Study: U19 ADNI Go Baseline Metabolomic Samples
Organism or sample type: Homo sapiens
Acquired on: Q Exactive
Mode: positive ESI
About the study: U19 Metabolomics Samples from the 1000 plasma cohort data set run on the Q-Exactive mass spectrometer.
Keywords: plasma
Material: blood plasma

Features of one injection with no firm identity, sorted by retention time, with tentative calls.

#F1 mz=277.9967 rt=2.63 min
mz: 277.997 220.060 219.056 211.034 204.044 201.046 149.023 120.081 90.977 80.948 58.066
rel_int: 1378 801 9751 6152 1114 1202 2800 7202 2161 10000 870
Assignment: Ion formula C9H7Cl2N5Na+; adduct and structure open. This ion alone may not settle the call. Some main peaks are unassigned, so the spectrum may be mixed.

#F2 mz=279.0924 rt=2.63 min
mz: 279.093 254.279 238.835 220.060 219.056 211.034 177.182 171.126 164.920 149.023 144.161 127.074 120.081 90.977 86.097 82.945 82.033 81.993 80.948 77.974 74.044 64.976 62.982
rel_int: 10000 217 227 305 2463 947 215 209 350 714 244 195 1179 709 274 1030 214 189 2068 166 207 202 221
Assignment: Low-mass fragments fit 120.081 C8H10N+, 86.097 C5H12N+.

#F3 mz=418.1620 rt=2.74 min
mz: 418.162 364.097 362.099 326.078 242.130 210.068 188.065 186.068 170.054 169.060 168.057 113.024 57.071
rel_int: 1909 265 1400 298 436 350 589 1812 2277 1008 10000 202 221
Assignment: Neutral losses: C4H8 to 362.099. [M+H]+ of C19H28ClNO7; probably CC(NC(C)(C)C)C(OC1OC(C(=O)O)C(O)C(O)C1O)c1cccc(Cl)c1 or a near isomer. Class: Organooxygen compounds. Estimated probability 0.74.
Chance of each structure for C19H28ClNO7 [M+H]+: 0.74 CC(NC(C)(C)C)C(OC1OC(C(=O)O)C(O)C(O)C1O)c1cccc(Cl)c1; 0.05 CC(C(O)c1cccc(Cl)c1)N(C1OC(C(=O)O)C(O)C(O)C1O)C(C)(C)C; 0.21 not listed

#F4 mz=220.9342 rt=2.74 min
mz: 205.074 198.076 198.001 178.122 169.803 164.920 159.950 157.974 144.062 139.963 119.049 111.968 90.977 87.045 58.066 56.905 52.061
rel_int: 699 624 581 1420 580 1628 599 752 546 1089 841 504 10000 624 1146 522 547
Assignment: Likely inorganic or metal-containing ion. Estimated probability 0.80.

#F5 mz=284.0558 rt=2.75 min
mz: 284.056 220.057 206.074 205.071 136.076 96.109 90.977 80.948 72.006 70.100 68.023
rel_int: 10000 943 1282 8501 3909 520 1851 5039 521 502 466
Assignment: [M+H]+ of C10H12F3NO3S; best candidate, uncertain: Cc1c(OCC(F)(F)F)ccnc1CS(C)(=O)=O. A better scan would help confirm this. Estimated probability 0.51.
Chance of each structure for C10H12F3NO3S [M+H]+: 0.51 Cc1c(OCC(F)(F)F)ccnc1CS(C)(=O)=O; 0.07 Cc1c(OCC(F)(F)F)ccnc1CS(=O)CO; 0.42 not listed

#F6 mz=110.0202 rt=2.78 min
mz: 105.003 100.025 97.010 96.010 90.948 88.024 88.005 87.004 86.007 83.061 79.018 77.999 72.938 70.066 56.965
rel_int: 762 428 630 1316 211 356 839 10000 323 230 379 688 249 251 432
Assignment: Probably not a sample metabolite as such: magnesium adduct ion, MgC2H4N3O+. Estimated probability 0.91.

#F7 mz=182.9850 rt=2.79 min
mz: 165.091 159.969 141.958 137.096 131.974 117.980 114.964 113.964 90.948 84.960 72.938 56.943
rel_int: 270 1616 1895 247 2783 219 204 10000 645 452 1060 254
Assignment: Likely inorganic or metal-containing ion. Estimated probability 0.80.

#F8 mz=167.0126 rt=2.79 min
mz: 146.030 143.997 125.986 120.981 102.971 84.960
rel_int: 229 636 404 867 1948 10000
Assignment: Likely inorganic or metal-containing ion. Estimated probability 0.80.

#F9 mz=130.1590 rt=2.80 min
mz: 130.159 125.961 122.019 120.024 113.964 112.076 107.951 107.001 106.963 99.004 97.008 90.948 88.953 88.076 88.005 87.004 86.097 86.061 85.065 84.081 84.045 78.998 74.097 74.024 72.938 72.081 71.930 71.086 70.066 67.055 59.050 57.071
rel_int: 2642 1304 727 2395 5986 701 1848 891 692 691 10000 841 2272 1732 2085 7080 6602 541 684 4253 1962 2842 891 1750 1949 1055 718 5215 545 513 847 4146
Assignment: Neutral losses: C3H9N to 71.086. Ion formula C8H20N+; adduct and structure open. Some main peaks are unassigned, so the spectrum may be mixed.

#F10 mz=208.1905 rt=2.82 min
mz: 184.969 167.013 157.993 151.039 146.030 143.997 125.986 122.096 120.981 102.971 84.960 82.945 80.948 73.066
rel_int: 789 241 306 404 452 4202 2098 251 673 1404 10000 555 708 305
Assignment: Ion formula probably C10H26NO3+. This ion alone may not settle the call. Some main peaks are unassigned, so the spectrum may be mixed.

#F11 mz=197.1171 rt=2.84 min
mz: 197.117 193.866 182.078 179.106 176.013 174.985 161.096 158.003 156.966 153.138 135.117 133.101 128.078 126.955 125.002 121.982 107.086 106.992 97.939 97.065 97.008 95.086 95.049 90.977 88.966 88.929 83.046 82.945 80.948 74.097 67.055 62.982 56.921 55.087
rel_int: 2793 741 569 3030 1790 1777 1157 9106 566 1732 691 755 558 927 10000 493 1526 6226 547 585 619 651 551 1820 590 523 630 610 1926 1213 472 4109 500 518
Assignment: Neutral losses: H2O to 179.106, 2 H2O to 161.096. Ion formula C11H17O3+; adduct and structure open. Some main peaks are unassigned, so the spectrum may be mixed.

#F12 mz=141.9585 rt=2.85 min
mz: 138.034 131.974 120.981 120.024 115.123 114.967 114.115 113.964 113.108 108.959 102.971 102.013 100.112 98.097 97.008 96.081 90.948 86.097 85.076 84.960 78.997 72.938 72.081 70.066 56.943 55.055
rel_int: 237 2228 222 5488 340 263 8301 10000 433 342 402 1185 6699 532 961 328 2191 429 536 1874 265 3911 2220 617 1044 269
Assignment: Likely inorganic or metal-containing ion. Estimated probability 0.80.

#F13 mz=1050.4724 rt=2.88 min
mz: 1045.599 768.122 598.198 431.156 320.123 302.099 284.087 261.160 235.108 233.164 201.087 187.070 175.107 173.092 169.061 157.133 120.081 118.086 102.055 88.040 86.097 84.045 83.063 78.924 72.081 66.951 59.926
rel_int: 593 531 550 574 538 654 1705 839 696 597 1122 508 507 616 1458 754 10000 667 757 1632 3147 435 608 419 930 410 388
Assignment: Ion formula probably C45H68N11O18+. Estimated probability 0.60.

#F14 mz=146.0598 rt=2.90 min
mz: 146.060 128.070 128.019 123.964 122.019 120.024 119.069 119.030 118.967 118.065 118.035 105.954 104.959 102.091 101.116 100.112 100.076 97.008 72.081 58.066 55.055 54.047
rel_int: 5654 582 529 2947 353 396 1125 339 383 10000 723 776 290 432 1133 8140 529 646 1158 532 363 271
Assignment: Neutral losses: CO to 118.065. Ion formula C9H8NO+; adduct and structure open.

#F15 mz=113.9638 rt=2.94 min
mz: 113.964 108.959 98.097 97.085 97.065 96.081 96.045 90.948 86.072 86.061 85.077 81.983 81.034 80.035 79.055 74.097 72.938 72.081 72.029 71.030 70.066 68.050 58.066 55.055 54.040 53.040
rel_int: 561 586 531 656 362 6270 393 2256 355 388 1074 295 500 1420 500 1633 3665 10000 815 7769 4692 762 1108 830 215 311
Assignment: No annotation.

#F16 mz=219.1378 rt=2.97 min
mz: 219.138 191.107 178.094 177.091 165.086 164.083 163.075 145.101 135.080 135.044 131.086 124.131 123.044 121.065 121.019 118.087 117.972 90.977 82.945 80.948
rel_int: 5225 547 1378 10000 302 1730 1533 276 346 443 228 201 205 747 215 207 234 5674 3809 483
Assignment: Neutral losses: C3H6 to 177.091, C4H8 to 163.075. C14H19O2+; most likely C14H18O2 as [M+H]+. No structure assigned. Estimated probability 0.74.
Chance of each structure for C14H18O2 [M+H]+: 0.37 2,2,7,7-tetramethyl-3,6-dihydrofuro[3,2-g][1]benzofuran, CC1(C)Cc2ccc3c(c2O1)OC(C)(C)C3; 0.16 2,2-dimethyl-7-(2-methylprop-2-enoxy)-3H-1-benzofuran, C=C(C)COc1cccc2c1OC(C)(C)C2; 0.06 3,8-dimethyl-2,3,4,7,8,9-hexahydropyrano[2,3-g]chromene, CC1COc2cc3c(cc2C1)OCC(C)C3; 0.41 not listed
